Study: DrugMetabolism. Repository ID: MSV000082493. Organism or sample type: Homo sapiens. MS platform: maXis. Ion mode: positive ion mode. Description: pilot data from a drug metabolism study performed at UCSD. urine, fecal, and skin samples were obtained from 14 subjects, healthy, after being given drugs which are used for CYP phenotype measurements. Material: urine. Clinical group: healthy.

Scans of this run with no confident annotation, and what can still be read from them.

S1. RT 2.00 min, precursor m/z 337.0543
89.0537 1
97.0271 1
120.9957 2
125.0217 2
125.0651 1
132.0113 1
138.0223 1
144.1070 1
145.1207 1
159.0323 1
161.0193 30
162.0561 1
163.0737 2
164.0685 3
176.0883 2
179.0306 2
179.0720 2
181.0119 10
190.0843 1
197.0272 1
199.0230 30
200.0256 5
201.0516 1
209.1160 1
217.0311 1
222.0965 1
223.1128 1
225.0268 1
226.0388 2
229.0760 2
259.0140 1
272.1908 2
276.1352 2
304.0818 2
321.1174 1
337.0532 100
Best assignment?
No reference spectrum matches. Candidate ion formulas, none certain: C9H14N4O8P+ (73% of fragment height).

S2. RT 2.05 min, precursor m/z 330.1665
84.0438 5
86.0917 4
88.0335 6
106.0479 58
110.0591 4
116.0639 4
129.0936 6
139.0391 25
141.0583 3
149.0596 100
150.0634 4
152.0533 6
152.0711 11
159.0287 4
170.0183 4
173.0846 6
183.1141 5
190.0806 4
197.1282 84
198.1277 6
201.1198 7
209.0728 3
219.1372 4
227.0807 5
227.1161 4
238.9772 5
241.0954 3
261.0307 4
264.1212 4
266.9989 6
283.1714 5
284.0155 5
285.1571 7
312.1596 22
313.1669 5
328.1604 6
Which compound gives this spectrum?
Ion formula probably C14H24N3O6+. Another ion of the same compound would help confirm this.

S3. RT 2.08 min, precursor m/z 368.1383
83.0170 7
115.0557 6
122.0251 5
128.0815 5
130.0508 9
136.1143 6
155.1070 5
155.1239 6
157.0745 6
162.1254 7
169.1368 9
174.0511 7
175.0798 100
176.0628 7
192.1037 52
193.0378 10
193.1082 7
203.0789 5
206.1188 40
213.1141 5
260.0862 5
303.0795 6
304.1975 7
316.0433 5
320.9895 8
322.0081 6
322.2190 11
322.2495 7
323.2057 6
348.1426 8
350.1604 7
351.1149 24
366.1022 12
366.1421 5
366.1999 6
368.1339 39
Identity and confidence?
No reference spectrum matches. Formula: undetermined. Precursor loses C6H8O6 to 192.1037. Low-mass fragments fit 157.0745 C10H9N2+.
